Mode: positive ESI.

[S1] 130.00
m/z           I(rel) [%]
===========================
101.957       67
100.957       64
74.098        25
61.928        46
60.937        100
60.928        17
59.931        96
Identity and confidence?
Reads as inorganic or metal-containing ion. (p = 0.80). Retention time: 17.1 min.

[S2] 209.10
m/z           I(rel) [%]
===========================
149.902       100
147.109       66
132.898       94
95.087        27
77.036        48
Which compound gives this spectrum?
Reads as inorganic or metal-containing ion. A better scan would help confirm this. (p = 0.78). Retention time: 17.1 min.

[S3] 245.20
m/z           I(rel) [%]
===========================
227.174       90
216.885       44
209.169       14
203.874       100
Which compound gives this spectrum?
Reads as inorganic or metal-containing ion. A better scan would help confirm this. (p = 0.78). Retention time: 17.1 min.

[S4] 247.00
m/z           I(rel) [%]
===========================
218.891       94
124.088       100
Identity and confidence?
Reads as inorganic or metal-containing ion. A better scan would help confirm this. (p = 0.78). Retention time: 17.1 min.

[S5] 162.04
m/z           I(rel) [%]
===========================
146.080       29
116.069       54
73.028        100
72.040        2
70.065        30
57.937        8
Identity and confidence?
No formula scored well. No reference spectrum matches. Retention time: 17.1 min.

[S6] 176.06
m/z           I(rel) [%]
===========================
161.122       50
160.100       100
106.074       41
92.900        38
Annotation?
Reads as inorganic or metal-containing ion. A better scan would help confirm this. (p = 0.78). Retention time: 17.1 min.

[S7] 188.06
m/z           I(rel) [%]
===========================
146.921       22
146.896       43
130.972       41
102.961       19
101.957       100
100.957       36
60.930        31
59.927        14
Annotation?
Reads as inorganic or metal-containing ion. (p = 0.80). Retention time: 17.1 min.

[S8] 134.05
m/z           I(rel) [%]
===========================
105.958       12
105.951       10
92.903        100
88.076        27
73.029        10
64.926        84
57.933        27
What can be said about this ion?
Reads as inorganic or metal-containing ion. (p = 0.80). Retention time: 17.1 min.

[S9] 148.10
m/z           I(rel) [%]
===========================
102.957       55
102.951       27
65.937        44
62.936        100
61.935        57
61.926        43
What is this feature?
Reads as inorganic or metal-containing ion. A better scan would help confirm this. (p = 0.78). Retention time: 17.1 min.

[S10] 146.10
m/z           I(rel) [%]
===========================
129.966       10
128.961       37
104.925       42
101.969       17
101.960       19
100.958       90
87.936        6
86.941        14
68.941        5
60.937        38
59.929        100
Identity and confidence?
Reads as inorganic or metal-containing ion. (p = 0.80). Retention time: 17.1 min.

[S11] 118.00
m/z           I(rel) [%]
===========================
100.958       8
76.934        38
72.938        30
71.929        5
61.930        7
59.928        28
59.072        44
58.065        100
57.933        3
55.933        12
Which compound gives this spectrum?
Reads as inorganic or metal-containing ion. A better scan would help confirm this. (p = 0.78). Retention time: 17.1 min.

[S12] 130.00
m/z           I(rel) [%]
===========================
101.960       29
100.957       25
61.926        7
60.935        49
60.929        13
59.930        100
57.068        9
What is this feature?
Reads as inorganic or metal-containing ion. (p = 0.80). Retention time: 17.1 min.

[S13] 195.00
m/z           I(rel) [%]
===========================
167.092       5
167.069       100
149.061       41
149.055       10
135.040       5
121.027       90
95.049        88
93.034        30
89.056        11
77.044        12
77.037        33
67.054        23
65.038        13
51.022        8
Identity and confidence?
No formula scored well. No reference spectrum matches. Retention time: 17.1 min.

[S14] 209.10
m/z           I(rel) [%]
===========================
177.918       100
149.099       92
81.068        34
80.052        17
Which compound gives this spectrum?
Reads as inorganic or metal-containing ion. A better scan would help confirm this. (p = 0.78). Retention time: 17.1 min.

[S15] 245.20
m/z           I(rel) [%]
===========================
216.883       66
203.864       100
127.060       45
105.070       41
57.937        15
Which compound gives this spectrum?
Reads as inorganic or metal-containing ion. A better scan would help confirm this. (p = 0.78). Retention time: 17.1 min.

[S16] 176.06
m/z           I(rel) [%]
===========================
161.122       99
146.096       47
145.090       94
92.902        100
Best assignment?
Reads as inorganic or metal-containing ion. A better scan would help confirm this. (p = 0.78). Retention time: 17.1 min.

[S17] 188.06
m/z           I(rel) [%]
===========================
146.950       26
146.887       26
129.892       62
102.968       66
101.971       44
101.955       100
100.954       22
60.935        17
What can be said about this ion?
Reads as inorganic or metal-containing ion. (p = 0.80). Retention time: 17.1 min.

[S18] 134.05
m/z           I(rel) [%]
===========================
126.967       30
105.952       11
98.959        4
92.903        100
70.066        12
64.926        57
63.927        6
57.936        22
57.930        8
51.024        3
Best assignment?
Reads as inorganic or metal-containing ion. (p = 0.80). Retention time: 17.1 min.

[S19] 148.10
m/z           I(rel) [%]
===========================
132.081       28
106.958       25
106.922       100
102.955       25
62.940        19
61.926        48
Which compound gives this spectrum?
Reads as inorganic or metal-containing ion. A better scan would help confirm this. (p = 0.78). Retention time: 17.1 min.

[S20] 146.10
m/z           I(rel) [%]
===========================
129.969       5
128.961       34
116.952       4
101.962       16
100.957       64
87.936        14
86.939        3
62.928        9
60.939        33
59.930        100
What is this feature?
Reads as inorganic or metal-containing ion. (p = 0.80). Retention time: 17.1 min.

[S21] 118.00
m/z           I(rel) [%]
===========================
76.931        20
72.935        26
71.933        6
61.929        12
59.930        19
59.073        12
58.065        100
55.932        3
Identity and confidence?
Reads as inorganic or metal-containing ion. A better scan would help confirm this. (p = 0.78). Retention time: 17.1 min.

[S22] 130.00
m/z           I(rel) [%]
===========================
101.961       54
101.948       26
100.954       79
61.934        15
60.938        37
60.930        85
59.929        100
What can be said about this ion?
Reads as inorganic or metal-containing ion. (p = 0.80). Retention time: 17.1 min.

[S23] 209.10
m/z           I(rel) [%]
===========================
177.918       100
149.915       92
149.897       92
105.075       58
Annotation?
Reads as inorganic or metal-containing ion. A better scan would help confirm this. (p = 0.78). Retention time: 17.1 min.

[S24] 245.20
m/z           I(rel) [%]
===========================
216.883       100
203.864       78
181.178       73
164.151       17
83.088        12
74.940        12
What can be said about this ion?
Reads as inorganic or metal-containing ion. A better scan would help confirm this. (p = 0.78). Retention time: 17.1 min.

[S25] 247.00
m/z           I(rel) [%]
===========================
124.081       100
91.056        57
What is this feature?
Reads as inorganic or metal-containing ion. A better scan would help confirm this. (p = 0.78). Retention time: 17.1 min.

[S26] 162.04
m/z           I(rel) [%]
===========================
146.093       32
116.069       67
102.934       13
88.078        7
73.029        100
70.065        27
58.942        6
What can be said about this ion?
No formula scored well. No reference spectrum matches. Retention time: 17.1 min.

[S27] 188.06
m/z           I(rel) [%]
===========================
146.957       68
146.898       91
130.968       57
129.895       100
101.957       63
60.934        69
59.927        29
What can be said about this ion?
Reads as inorganic or metal-containing ion. (p = 0.80). Retention time: 17.2 min.

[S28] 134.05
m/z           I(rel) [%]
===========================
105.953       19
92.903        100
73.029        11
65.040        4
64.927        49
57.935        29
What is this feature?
Reads as inorganic or metal-containing ion. (p = 0.80). Retention time: 17.2 min.

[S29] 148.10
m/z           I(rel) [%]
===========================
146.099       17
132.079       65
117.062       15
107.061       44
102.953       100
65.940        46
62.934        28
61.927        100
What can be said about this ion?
Reads as inorganic or metal-containing ion. A better scan would help confirm this. (p = 0.78). Retention time: 17.2 min.

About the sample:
Mass spectrometer: ABI Sciex 5600 TripleTOF
This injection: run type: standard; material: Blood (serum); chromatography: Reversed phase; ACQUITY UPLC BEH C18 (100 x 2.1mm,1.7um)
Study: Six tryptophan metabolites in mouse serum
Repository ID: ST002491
